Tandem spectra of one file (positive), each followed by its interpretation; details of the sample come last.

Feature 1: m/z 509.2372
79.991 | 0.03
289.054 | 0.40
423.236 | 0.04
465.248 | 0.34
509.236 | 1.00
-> Best ion formula, uncertain: C24H38NaO10+. Estimated probability 0.78. RT 6.6 min.
Annotated peaks: 289.054: C9H14NaO9+; 423.236: C21H36NaO7+ (loss of C3H2O3); 465.248: C23H38NaO8+ (loss of CO2); 509.236: C24H38NaO10+ (precursor)

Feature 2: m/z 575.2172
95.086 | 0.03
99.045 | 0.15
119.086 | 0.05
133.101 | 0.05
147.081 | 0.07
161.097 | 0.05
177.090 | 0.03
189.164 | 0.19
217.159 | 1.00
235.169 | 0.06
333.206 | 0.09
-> Low-mass fragments fit 99.045 C5H7O2+. Ranked ion formulas (unconfirmed): C22H39O17+ (80% of fragment height); C26H39O12S+ (80% of fragment height). RT 6.6 min.

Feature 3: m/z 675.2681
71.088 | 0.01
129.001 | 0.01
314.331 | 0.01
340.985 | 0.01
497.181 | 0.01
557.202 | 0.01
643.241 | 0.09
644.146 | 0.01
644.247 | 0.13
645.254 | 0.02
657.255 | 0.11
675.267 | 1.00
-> Neutral losses: CH4O to 643.241. Ranked ion formulas (unconfirmed): C34H43O14+ (77% of fragment height). If right, neutral C34H42O14, [M+H]+. Assuming C34H43O14+: main product ions: 657.255 C34H41O13+, 645.254 C33H41O13+, 643.241 C33H39O13+, 557.202 C29H33O11+, 497.181 C27H29O9+. RT 6.6 min.

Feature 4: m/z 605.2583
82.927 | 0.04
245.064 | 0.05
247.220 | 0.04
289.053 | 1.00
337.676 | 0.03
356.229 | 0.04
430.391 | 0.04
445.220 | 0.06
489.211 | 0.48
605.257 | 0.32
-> Best ion formula, uncertain: C29H42NaO12+. Estimated probability 0.83. RT 6.7 min.
Annotated peaks: 245.064: C8H14NaO7+; 289.053: C9H14NaO9+; 445.220: C23H34NaO7+; 489.211: C24H34NaO9+; 605.257: C29H42NaO12+ (precursor)

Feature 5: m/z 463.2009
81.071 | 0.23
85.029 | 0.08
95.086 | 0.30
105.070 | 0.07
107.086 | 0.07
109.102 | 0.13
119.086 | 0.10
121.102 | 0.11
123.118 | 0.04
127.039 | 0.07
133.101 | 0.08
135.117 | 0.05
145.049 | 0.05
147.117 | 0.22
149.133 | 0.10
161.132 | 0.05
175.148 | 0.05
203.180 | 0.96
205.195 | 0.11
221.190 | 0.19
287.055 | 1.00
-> Low-mass fragments fit 161.132 C12H17+, 149.133 C11H17+, 147.117 C11H15+, 133.101 C10H13+, 127.039 C6H7O3+, 121.102 C9H13+, 119.086 C9H11+, 109.102 C8H13+, 107.086 C8H11+, 105.070 C8H9+, 95.086 C7H11+, 85.029 C4H5O2+, 81.071 C6H9+. RT 6.7 min.

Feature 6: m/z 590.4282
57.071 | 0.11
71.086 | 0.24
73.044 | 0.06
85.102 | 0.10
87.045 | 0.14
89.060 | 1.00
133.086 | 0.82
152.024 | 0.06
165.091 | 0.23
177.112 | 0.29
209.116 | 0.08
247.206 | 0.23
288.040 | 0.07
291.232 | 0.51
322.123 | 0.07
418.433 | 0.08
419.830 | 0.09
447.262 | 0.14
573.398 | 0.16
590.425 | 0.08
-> Tentatively CCCCCCCCCc1ccc(OCCOCCOCCOCCOCCOCCOCCOCCO)cc1 or a related isomer (C31H56O9, [M+NH4]+). Estimated probability 0.52. RT 6.7 min.
Annotated peaks: 57.071: C4H9+; 71.086: C5H11+; 85.102: C6H13+; 87.045: C4H7O2+; 165.091: C10H13O2+; 247.206: C17H27O+; 291.232: C19H31O2+; 590.425: C31H60NO9+ (precursor)
Structure candidates for C31H56O9 [M+NH4]+, most likely first: CCCCCCCCCc1ccc(OCCOCCOCCOCCOCCOCCOCCOCCO)cc1, p=42%; CCCCCCC(C)(C)c1ccc(OCCOCCOCCOCCOCCOCCOCCOCCO)cc1, p=7%; CCC(C)CCC(CC)c1ccc(OCCOCCOCCOCCOCCOCCOCCOCCO)cc1, p=3%; not listed, p=48%

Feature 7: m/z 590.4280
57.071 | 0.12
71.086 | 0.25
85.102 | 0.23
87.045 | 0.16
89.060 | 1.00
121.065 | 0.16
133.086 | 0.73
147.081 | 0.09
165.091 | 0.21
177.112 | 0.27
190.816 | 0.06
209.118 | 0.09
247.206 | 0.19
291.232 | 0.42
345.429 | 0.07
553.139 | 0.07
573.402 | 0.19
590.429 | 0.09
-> Tentatively CCCCCCCCCc1ccc(OCCOCCOCCOCCOCCOCCOCCOCCO)cc1 or a related isomer (C31H56O9, [M+NH4]+). Likely class: Phenol ethers. Estimated probability 0.53. RT 6.7 min.
Annotated peaks: 57.071: C4H9+; 71.086: C5H11+; 85.102: C6H13+; 87.045: C4H7O2+; 121.065: C8H9O+; 147.081: C10H11O+; 165.091: C10H13O2+; 209.118: C12H17O3+; 247.206: C17H27O+; 291.232: C19H31O2+; 573.402: C31H57O9+ (loss of NH3); 590.429: C31H60NO9+ (precursor)
Structure candidates for C31H56O9 [M+NH4]+, most likely first: CCCCCCCCCc1ccc(OCCOCCOCCOCCOCCOCCOCCOCCO)cc1, p=42%; CCCCCCC(C)(C)c1ccc(OCCOCCOCCOCCOCCOCCOCCOCCO)cc1, p=7%; CCC(C)CCC(CC)c1ccc(OCCOCCOCCOCCOCCOCCOCCOCCO)cc1, p=3%; not listed, p=48%

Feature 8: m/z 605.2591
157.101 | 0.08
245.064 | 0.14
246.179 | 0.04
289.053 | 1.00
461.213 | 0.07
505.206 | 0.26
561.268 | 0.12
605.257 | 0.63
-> Neutral losses: CO2 to 561.268. Low-mass fragments fit 157.101 C12H13+. RT 6.7 min.

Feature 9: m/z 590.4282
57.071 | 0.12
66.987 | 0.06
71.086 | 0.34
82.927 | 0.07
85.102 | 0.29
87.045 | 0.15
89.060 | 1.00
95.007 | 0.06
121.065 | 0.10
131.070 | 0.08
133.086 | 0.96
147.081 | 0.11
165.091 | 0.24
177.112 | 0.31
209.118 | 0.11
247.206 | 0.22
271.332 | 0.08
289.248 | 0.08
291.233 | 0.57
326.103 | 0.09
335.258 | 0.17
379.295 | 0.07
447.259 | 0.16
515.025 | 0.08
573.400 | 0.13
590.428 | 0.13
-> Tentatively CCCCCCCCCc1ccc(OCCOCCOCCOCCOCCOCCOCCOCCO)cc1 or a related isomer (C31H56O9, [M+NH4]+). Likely class: Phenol ethers. Estimated probability 0.52. RT 6.7 min.
Annotated peaks: 57.071: C4H9+; 71.086: C5H11+; 85.102: C6H13+; 87.045: C4H7O2+; 121.065: C8H9O+; 131.070: C6H11O3+; 147.081: C10H11O+; 165.091: C10H13O2+; 209.118: C12H17O3+; 247.206: C17H27O+; 291.233: C19H31O2+; 447.259: C22H39O9+; 573.400: C31H57O9+ (loss of NH3); 590.428: C31H60NO9+ (precursor)
Structure candidates for C31H56O9 [M+NH4]+, most likely first: CCCCCCCCCc1ccc(OCCOCCOCCOCCOCCOCCOCCOCCO)cc1, p=30%; CCCCCCC(C)(C)c1ccc(OCCOCCOCCOCCOCCOCCOCCOCCO)cc1, p=20%; not listed, p=50%

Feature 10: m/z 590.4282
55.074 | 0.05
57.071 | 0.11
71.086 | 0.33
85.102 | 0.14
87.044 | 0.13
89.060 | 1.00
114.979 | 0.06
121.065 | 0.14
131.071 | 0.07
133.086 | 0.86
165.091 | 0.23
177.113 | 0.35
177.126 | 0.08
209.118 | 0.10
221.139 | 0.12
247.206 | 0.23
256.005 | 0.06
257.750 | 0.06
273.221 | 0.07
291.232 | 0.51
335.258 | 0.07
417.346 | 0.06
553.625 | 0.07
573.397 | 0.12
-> Tentatively CCCCCCCCCc1ccc(OCCOCCOCCOCCOCCOCCOCCOCCO)cc1 or a related isomer (C31H56O9, [M+NH4]+). Estimated probability 0.53. RT 6.8 min.
Annotated peaks: 57.071: C4H9+; 71.086: C5H11+; 85.102: C6H13+; 87.044: C4H7O2+; 121.065: C8H9O+; 131.071: C6H11O3+; 165.091: C10H13O2+; 209.118: C12H17O3+; 247.206: C17H27O+; 291.232: C19H31O2+
Structure candidates for C31H56O9 [M+NH4]+, most likely first: CCCCCCCCCc1ccc(OCCOCCOCCOCCOCCOCCOCCOCCO)cc1, p=42%; CCCCCCC(C)(C)c1ccc(OCCOCCOCCOCCOCCOCCOCCOCCO)cc1, p=7%; CCC(C)CCC(CC)c1ccc(OCCOCCOCCOCCOCCOCCOCCOCCO)cc1, p=3%; not listed, p=48%

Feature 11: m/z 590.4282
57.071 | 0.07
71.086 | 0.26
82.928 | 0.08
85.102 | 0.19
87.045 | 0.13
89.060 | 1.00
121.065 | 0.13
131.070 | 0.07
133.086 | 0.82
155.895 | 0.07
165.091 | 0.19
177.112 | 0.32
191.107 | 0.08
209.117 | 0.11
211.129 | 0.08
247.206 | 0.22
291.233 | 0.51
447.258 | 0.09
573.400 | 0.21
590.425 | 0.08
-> Tentatively CCCCCCCCCc1ccc(OCCOCCOCCOCCOCCOCCOCCOCCO)cc1 or a related isomer (C31H56O9, [M+NH4]+). Estimated probability 0.52. RT 6.8 min.
Annotated peaks: 57.071: C4H9+; 71.086: C5H11+; 85.102: C6H13+; 87.045: C4H7O2+; 121.065: C8H9O+; 131.070: C6H11O3+; 165.091: C10H13O2+; 191.107: C12H15O2+; 209.117: C12H17O3+; 247.206: C17H27O+; 291.233: C19H31O2+; 573.400: C31H57O9+ (loss of NH3); 590.425: C31H60NO9+ (precursor)
Structure candidates for C31H56O9 [M+NH4]+, most likely first: CCCCCCCCCc1ccc(OCCOCCOCCOCCOCCOCCOCCOCCO)cc1, p=30%; CCCCCCC(C)(C)c1ccc(OCCOCCOCCOCCOCCOCCOCCOCCO)cc1, p=20%; not listed, p=50%

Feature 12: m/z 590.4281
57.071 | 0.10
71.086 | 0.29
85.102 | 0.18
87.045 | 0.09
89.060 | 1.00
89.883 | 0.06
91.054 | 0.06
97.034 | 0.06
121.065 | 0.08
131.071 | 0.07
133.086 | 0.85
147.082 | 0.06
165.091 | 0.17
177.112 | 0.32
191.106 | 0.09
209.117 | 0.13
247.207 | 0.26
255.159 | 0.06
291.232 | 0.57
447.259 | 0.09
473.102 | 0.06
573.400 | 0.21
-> Tentatively CCCCCCCCCc1ccc(OCCOCCOCCOCCOCCOCCOCCOCCO)cc1 or a related isomer (C31H56O9, [M+NH4]+). Likely class: Phenol ethers. Estimated probability 0.52. RT 6.8 min.
Annotated peaks: 57.071: C4H9+; 71.086: C5H11+; 85.102: C6H13+; 87.045: C4H7O2+; 91.054: C7H7+; 121.065: C8H9O+; 131.071: C6H11O3+; 147.082: C10H11O+; 165.091: C10H13O2+; 209.117: C12H17O3+; 247.207: C17H27O+; 255.159: C14H23O4+; 291.232: C19H31O2+; 447.259: C22H39O9+; 573.400: C31H57O9+ (loss of NH3)
Structure candidates for C31H56O9 [M+NH4]+, most likely first: CCCCCCCCCc1ccc(OCCOCCOCCOCCOCCOCCOCCOCCO)cc1, p=30%; CCCCCCC(C)(C)c1ccc(OCCOCCOCCOCCOCCOCCOCCOCCO)cc1, p=20%; not listed, p=50%

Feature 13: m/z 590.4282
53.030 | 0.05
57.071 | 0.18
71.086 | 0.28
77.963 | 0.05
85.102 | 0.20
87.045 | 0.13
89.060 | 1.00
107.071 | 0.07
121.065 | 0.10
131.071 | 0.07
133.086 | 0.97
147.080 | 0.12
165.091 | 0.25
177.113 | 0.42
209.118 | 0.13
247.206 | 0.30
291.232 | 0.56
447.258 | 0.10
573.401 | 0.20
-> Tentatively CCCCCCCCCc1ccc(OCCOCCOCCOCCOCCOCCOCCOCCO)cc1 or a related isomer (C31H56O9, [M+NH4]+). Likely class: Phenol ethers. Estimated probability 0.53. RT 6.8 min.
Annotated peaks: 57.071: C4H9+; 71.086: C5H11+; 85.102: C6H13+; 87.045: C4H7O2+; 107.071: C4H11O3+; 121.065: C8H9O+; 131.071: C6H11O3+; 147.080: C10H11O+; 165.091: C10H13O2+; 209.118: C12H17O3+; 247.206: C17H27O+; 291.232: C19H31O2+; 573.401: C31H57O9+ (loss of NH3)
Structure candidates for C31H56O9 [M+NH4]+, most likely first: CCCCCCCCCc1ccc(OCCOCCOCCOCCOCCOCCOCCOCCO)cc1, p=42%; CCCCCCC(C)(C)c1ccc(OCCOCCOCCOCCOCCOCCOCCOCCO)cc1, p=7%; CCC(C)CCC(CC)c1ccc(OCCOCCOCCOCCOCCOCCOCCOCCO)cc1, p=3%; not listed, p=48%

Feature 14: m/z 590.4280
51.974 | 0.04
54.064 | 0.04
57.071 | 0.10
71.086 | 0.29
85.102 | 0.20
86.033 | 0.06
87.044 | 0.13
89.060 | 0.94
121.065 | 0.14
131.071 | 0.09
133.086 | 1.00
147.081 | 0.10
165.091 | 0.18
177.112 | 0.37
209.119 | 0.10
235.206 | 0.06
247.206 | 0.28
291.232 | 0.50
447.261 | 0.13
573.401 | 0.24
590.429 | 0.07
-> Tentatively CCCCCCCCCc1ccc(OCCOCCOCCOCCOCCOCCOCCOCCO)cc1 or a related isomer (C31H56O9, [M+NH4]+). Likely class: Phenol ethers. Estimated probability 0.52. RT 6.8 min.
Annotated peaks: 57.071: C4H9+; 71.086: C5H11+; 85.102: C6H13+; 87.044: C4H7O2+; 121.065: C8H9O+; 131.071: C6H11O3+; 147.081: C10H11O+; 165.091: C10H13O2+; 235.206: C16H27O+; 247.206: C17H27O+; 291.232: C19H31O2+; 447.261: C22H39O9+; 573.401: C31H57O9+ (loss of NH3); 590.429: C31H60NO9+ (precursor)
Structure candidates for C31H56O9 [M+NH4]+, most likely first: CCCCCCCCCc1ccc(OCCOCCOCCOCCOCCOCCOCCOCCO)cc1, p=30%; CCCCCCC(C)(C)c1ccc(OCCOCCOCCOCCOCCOCCOCCOCCO)cc1, p=20%; not listed, p=50%

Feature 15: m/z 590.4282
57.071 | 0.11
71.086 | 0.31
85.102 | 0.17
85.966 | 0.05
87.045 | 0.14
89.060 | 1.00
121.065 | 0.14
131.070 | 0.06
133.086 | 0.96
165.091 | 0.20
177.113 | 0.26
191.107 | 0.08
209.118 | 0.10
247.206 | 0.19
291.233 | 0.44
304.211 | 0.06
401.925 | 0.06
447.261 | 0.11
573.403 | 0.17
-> Tentatively CCCCCCCCCc1ccc(OCCOCCOCCOCCOCCOCCOCCOCCO)cc1 or a related isomer (C31H56O9, [M+NH4]+). Likely class: Phenol ethers. Estimated probability 0.53. RT 6.8 min.
Annotated peaks: 57.071: C4H9+; 71.086: C5H11+; 85.102: C6H13+; 87.045: C4H7O2+; 121.065: C8H9O+; 131.070: C6H11O3+; 165.091: C10H13O2+; 191.107: C12H15O2+; 209.118: C12H17O3+; 247.206: C17H27O+; 291.233: C19H31O2+; 447.261: C22H39O9+
Structure candidates for C31H56O9 [M+NH4]+, most likely first: CCCCCCCCCc1ccc(OCCOCCOCCOCCOCCOCCOCCOCCO)cc1, p=42%; CCCCCCC(C)(C)c1ccc(OCCOCCOCCOCCOCCOCCOCCOCCO)cc1, p=7%; CCC(C)CCC(CC)c1ccc(OCCOCCOCCOCCOCCOCCOCCOCCO)cc1, p=3%; not listed, p=48%

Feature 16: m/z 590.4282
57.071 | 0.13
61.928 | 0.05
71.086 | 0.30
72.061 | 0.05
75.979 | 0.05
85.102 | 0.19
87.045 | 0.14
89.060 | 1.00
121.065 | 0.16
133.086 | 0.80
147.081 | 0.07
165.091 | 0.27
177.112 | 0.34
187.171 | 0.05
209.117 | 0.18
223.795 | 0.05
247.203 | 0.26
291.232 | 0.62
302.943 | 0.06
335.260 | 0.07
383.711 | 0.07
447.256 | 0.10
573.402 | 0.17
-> Tentatively CCCCCCCCCc1ccc(OCCOCCOCCOCCOCCOCCOCCOCCO)cc1 or a related isomer (C31H56O9, [M+NH4]+). Likely class: Phenol ethers. Estimated probability 0.53. RT 6.8 min.
Annotated peaks: 57.071: C4H9+; 71.086: C5H11+; 85.102: C6H13+; 87.045: C4H7O2+; 121.065: C8H9O+; 147.081: C10H11O+; 165.091: C10H13O2+; 187.171: C11H23O2+; 209.117: C12H17O3+; 291.232: C19H31O2+; 573.402: C31H57O9+ (loss of NH3)
Structure candidates for C31H56O9 [M+NH4]+, most likely first: CCCCCCCCCc1ccc(OCCOCCOCCOCCOCCOCCOCCOCCO)cc1, p=42%; CCCCCCC(C)(C)c1ccc(OCCOCCOCCOCCOCCOCCOCCOCCO)cc1, p=7%; CCC(C)CCC(CC)c1ccc(OCCOCCOCCOCCOCCOCCOCCOCCO)cc1, p=3%; not listed, p=48%

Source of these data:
Source: Petasites hybridus
Instrument: Orbitrap Fusion
This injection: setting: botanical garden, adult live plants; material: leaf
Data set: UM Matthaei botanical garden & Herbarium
